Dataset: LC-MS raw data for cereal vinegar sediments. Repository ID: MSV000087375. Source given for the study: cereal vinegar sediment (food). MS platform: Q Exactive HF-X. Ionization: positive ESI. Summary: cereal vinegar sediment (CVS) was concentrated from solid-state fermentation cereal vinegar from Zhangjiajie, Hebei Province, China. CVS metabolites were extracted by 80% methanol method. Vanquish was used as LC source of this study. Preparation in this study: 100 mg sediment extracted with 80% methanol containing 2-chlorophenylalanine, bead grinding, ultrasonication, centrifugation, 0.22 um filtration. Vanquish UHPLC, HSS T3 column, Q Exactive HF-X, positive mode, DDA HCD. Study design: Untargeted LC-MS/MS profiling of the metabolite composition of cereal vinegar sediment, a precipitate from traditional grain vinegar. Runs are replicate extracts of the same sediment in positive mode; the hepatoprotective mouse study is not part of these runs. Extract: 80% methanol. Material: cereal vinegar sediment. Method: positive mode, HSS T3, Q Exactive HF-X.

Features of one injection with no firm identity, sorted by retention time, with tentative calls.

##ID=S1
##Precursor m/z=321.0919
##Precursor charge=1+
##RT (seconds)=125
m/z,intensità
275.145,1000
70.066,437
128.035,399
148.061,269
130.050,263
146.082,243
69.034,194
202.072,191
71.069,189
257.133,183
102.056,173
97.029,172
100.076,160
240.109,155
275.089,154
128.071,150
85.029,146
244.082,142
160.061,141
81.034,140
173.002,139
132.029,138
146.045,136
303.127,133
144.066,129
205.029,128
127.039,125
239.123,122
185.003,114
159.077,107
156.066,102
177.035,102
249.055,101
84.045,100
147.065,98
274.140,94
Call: Mass differences fit CH2O2 to 275.089. Small ions: 159.077 C6H11N2O3+, 156.066 C7H10NO3+, 148.061 C5H10NO4+, 146.082 C6H12NO3+, 144.066 C6H10NO3+, 130.050 C5H8NO3+, 128.071 C6H10NO2+, 128.035 C5H6NO3+, 127.039 C6H7O3+, 102.056 C4H8NO2+, 100.076 C5H10NO+, 97.029 C5H5O2+, 85.029 C4H5O2+, 84.045 C4H6NO+, 81.034 C5H5O+, 70.066 C4H8N+, 69.034 C4H5O+. Possible markers: 70.066 (proline immonium).

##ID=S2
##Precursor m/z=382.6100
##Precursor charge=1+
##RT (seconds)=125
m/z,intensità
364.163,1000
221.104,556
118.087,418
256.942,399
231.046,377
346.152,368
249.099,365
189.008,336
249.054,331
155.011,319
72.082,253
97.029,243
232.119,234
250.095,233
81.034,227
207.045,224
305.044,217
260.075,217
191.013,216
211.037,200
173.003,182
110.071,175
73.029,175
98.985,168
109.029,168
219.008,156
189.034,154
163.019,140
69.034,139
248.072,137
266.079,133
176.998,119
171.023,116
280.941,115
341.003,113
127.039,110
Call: Small ions: 127.039 C6H7O3+, 118.087 C5H12NO2+, 110.071 C5H8N3+, 109.029 C6H5O2+, 97.029 C5H5O2+, 81.034 C5H5O+, 73.029 C3H5O2+, 72.082 C4H10N+, 69.034 C4H5O+. Possible markers: 110.071 (histidine immonium).

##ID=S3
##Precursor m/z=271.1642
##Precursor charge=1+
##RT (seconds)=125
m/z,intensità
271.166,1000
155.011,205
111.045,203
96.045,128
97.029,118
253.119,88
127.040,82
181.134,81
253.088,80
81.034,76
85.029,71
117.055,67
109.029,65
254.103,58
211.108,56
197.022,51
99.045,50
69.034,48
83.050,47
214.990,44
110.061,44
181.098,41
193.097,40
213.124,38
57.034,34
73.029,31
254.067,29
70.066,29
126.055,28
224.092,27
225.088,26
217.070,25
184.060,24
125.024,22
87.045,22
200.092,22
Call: Small ions: 127.040 C6H7O3+, 126.055 C6H8NO2+, 125.024 C6H5O3+, 117.055 C5H9O3+, 111.045 C6H7O2+, 109.029 C6H5O2+, 99.045 C5H7O2+, 97.029 C5H5O2+, 96.045 C5H6NO+, 87.045 C4H7O2+, 85.029 C4H5O2+, 83.050 C5H7O+, 81.034 C5H5O+, 73.029 C3H5O2+, 70.066 C4H8N+, 69.034 C4H5O+, 57.034 C3H5O+.

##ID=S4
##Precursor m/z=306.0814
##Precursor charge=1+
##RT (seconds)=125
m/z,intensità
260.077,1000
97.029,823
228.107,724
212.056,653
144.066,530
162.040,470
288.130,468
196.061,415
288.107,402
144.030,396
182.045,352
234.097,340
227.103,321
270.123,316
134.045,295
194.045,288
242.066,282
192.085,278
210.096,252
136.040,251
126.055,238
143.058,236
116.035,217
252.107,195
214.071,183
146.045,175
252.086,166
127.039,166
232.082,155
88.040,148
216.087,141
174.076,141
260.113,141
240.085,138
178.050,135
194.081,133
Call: Ion formula probably C11H16NO9+.
Annotated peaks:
- m/z 260.077 C10H14NO7+
- m/z 242.066 C10H12NO6+
- m/z 234.097 C9H16NO6+
- m/z 232.082 C9H14NO6+
- m/z 214.071 C9H12NO5+
- m/z 212.056 C9H10NO5+
- m/z 196.061 C9H10NO4+
- m/z 194.081 C10H12NO3+
- m/z 194.045 C9H8NO4+
- m/z 182.045 C8H8NO4+
- m/z 178.050 C9H8NO3+
- m/z 174.076 C7H12NO4+
- m/z 162.040 C5H8NO5+
- m/z 146.045 C5H8NO4+
- m/z 144.066 C6H10NO3+
- m/z 144.030 C5H6NO4+
- m/z 136.040 C7H6NO2+
- m/z 134.045 C4H8NO4+
- m/z 127.039 C6H7O3+
- m/z 126.055 C6H8NO2+
- m/z 116.035 C4H6NO3+
- m/z 97.029 C5H5O2+
- m/z 88.040 C3H6NO2+

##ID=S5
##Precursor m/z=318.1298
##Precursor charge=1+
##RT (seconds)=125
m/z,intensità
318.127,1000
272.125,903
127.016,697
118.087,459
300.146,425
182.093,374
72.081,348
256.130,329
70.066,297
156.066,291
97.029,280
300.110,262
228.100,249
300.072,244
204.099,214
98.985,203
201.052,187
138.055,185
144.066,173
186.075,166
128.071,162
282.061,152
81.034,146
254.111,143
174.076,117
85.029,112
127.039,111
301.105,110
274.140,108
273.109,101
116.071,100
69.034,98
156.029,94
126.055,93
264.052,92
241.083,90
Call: Mass differences fit NH3 to 301.105, CO2 to 274.140, CH3NO to 273.109, CH2O2 to 272.125. Small ions: 128.071 C6H10NO2+, 127.039 C6H7O3+, 126.055 C6H8NO2+, 118.087 C5H12NO2+, 116.071 C5H10NO2+, 97.029 C5H5O2+, 85.029 C4H5O2+, 81.034 C5H5O+, 72.081 C4H10N+, 70.066 C4H8N+, 69.034 C4H5O+. Possible markers: 70.066 (proline immonium).

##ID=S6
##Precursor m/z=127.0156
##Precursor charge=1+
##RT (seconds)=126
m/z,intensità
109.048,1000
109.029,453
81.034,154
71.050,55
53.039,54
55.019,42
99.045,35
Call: Ion formula probably C2H8O4P+. The call may need more than this one scan. Much of the strong signal is not assigned to this ion.

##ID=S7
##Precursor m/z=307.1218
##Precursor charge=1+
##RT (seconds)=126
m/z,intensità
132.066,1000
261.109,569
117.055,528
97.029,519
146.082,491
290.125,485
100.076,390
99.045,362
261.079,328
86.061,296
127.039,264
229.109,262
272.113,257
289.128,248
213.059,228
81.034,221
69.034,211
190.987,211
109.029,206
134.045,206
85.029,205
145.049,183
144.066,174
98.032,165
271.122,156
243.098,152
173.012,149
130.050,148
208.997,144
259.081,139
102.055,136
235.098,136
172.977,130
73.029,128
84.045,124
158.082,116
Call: Small ions: 127.039 C6H7O3+, 117.055 C5H9O3+, 109.029 C6H5O2+, 102.055 C4H8NO2+, 100.076 C5H10NO+, 99.045 C5H7O2+, 97.029 C5H5O2+, 86.061 C4H8NO+, 85.029 C4H5O2+, 84.045 C4H6NO+, 81.034 C5H5O+, 73.029 C3H5O2+, 69.034 C4H5O+.

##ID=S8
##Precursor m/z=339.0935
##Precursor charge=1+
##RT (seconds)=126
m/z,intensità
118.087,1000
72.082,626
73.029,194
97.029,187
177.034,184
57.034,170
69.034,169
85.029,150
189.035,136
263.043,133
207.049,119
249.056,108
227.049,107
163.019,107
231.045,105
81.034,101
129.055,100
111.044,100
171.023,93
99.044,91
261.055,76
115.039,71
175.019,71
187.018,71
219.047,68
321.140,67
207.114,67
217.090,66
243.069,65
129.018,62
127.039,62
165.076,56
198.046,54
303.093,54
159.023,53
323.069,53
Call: Ion formula probably C13H15N4O7+.
Annotated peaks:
- m/z 263.043 C10H7N4O5+
- m/z 207.114 C11H15N2O2+
- m/z 129.055 C6H9O3+
- m/z 129.018 C5H5O4+
- m/z 127.039 C6H7O3+
- m/z 115.039 C5H7O3+
- m/z 111.044 C6H7O2+
- m/z 99.044 C5H7O2+
- m/z 97.029 C5H5O2+
- m/z 85.029 C4H5O2+
- m/z 81.034 C5H5O+
- m/z 73.029 C3H5O2+
- m/z 72.082 C4H10N+
- m/z 69.034 C4H5O+
- m/z 57.034 C3H5O+

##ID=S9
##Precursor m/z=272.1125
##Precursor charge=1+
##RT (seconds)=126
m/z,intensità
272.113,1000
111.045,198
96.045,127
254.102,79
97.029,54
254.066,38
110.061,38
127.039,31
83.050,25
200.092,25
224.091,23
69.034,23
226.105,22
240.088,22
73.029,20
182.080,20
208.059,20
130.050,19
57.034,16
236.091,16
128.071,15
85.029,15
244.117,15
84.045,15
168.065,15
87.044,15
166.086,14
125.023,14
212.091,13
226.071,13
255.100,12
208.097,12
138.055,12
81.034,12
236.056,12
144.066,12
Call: C12H18NO6+; most likely C12H17NO6 as [M+H]+. No structure assigned.
Annotated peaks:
- m/z 272.113 precursor
- m/z 240.088 C11H14NO5+
- m/z 226.071 C10H12NO5+
- m/z 208.097 C11H14NO3+
- m/z 200.092 C9H14NO4+
- m/z 166.086 C9H12NO2+
- m/z 144.066 C6H10NO3+
- m/z 138.055 C7H8NO2+
- m/z 130.050 C5H8NO3+
- m/z 128.071 C6H10NO2+
- m/z 127.039 C6H7O3+
- m/z 125.023 C6H5O3+
- m/z 111.045 C6H7O2+
- m/z 110.061 C6H8NO+
- m/z 97.029 C5H5O2+
- m/z 96.045 C5H6NO+
- m/z 87.044 C4H7O2+
- m/z 85.029 C4H5O2+
- m/z 84.045 C4H6NO+
- m/z 83.050 C5H7O+
- m/z 81.034 C5H5O+
- m/z 73.029 C3H5O2+
- m/z 69.034 C4H5O+
- m/z 57.034 C3H5O+

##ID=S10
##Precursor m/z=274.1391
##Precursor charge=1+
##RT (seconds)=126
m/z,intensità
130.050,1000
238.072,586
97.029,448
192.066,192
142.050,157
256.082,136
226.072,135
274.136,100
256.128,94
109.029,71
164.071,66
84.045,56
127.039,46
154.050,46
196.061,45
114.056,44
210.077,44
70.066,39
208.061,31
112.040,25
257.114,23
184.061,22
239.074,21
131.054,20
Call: Small ions: 142.050 C6H8NO3+, 130.050 C5H8NO3+, 109.029 C6H5O2+, 97.029 C5H5O2+, 84.045 C4H6NO+.

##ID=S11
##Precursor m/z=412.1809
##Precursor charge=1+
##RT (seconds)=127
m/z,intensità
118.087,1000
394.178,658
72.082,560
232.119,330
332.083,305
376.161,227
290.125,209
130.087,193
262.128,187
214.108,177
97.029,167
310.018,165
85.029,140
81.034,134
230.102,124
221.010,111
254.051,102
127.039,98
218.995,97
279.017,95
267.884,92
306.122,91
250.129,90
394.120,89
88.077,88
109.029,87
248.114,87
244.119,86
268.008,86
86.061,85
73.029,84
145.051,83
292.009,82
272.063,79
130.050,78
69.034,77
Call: C16H30NO11+; most likely C16H29NO11 as [M+H]+. No structure assigned.
Annotated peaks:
- m/z 376.161 C16H26NO9+
- m/z 290.125 C12H20NO7+
- m/z 272.063 C7H14NO10+
- m/z 254.051 C7H12NO9+
- m/z 250.129 C10H20NO6+
- m/z 248.114 C10H18NO6+
- m/z 244.119 C11H18NO5+
- m/z 232.119 C10H18NO5+
- m/z 214.108 C10H16NO4+
- m/z 145.051 C6H9O4+
- m/z 130.087 C6H12NO2+
- m/z 130.050 C5H8NO3+
- m/z 127.039 C6H7O3+
- m/z 118.087 C5H12NO2+
- m/z 109.029 C6H5O2+
- m/z 97.029 C5H5O2+
- m/z 88.077 C4H10NO+
- m/z 86.061 C4H8NO+
- m/z 85.029 C4H5O2+
- m/z 81.034 C5H5O+
- m/z 73.029 C3H5O2+
- m/z 72.082 C4H10N+
- m/z 69.034 C4H5O+

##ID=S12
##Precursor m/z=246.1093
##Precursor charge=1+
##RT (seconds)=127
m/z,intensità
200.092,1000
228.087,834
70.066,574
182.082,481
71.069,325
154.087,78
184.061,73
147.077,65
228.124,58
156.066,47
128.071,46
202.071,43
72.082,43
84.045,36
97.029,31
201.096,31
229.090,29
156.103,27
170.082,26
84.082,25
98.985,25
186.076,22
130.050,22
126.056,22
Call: Ion formula probably C9H16N3O5+. This ion alone may not settle the call.

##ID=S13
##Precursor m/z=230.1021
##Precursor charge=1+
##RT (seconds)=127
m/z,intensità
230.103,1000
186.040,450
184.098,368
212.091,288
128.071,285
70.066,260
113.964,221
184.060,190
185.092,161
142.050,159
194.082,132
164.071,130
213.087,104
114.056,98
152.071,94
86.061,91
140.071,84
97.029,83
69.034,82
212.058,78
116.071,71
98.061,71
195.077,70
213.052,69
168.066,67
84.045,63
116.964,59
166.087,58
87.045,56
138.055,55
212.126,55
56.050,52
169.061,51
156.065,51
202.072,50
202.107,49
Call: C10H16NO5+; most likely C10H15NO5 as [M+H]+. No structure assigned.
Annotated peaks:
- m/z 230.103 precursor
- m/z 202.072 C8H12NO5+
- m/z 194.082 C10H12NO3+
- m/z 186.040 C7H8NO5+
- m/z 184.098 C9H14NO3+
- m/z 168.066 C8H10NO3+
- m/z 166.087 C9H12NO2+
- m/z 164.071 C9H10NO2+
- m/z 156.065 C7H10NO3+
- m/z 152.071 C8H10NO2+
- m/z 142.050 C6H8NO3+
- m/z 140.071 C7H10NO2+
- m/z 138.055 C7H8NO2+
- m/z 128.071 C6H10NO2+
- m/z 116.071 C5H10NO2+
- m/z 114.056 C5H8NO2+
- m/z 98.061 C5H8NO+
- m/z 97.029 C5H5O2+
- m/z 87.045 C4H7O2+
- m/z 86.061 C4H8NO+
- m/z 84.045 C4H6NO+
- m/z 70.066 C4H8N+
- m/z 69.034 C4H5O+
- m/z 56.050 C3H6N+

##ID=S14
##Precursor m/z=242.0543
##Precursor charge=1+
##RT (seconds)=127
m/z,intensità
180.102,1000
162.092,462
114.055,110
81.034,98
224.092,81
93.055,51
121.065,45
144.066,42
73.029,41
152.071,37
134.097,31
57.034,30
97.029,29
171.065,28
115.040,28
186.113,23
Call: Small ions: 93.055 C3H9O3+, 81.034 C5H5O+.

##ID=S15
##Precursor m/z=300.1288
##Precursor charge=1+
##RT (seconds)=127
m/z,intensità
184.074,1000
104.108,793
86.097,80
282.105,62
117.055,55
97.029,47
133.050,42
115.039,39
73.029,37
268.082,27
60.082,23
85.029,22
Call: Small ions: 117.055 C5H9O3+, 104.108 C5H14NO+, 86.097 C5H12N+. Possible markers: 104.108 (choline).

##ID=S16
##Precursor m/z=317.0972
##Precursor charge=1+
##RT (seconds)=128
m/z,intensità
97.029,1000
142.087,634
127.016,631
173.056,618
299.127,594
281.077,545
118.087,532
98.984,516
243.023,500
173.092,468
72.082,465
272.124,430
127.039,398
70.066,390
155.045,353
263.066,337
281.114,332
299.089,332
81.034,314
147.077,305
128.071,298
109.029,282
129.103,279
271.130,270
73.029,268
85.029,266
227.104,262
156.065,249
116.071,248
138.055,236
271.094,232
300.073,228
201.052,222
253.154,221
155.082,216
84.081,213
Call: Ion formula probably C12H17N2O8+.
Annotated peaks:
- m/z 300.073 C12H14NO8+
- m/z 299.089 C12H15N2O7+
- m/z 281.077 C12H13N2O6+
- m/z 271.094 C11H15N2O6+
- m/z 227.104 C10H15N2O4+
- m/z 201.052 C7H9N2O5+
- m/z 173.092 C7H13N2O3+
- m/z 173.056 C6H9N2O4+
- m/z 155.082 C7H11N2O2+
- m/z 155.045 C6H7N2O3+
- m/z 147.077 C5H11N2O3+
- m/z 142.087 C7H12NO2+
- m/z 138.055 C7H8NO2+
- m/z 129.103 C6H13N2O+
- m/z 128.071 C6H10NO2+
- m/z 127.039 C6H7O3+
- m/z 118.087 C5H12NO2+
- m/z 116.071 C5H10NO2+
- m/z 109.029 C6H5O2+
- m/z 97.029 C5H5O2+
- m/z 85.029 C4H5O2+
- m/z 84.081 C5H10N+
- m/z 81.034 C5H5O+
- m/z 73.029 C3H5O2+
- m/z 72.082 C4H10N+
- m/z 70.066 C4H8N+
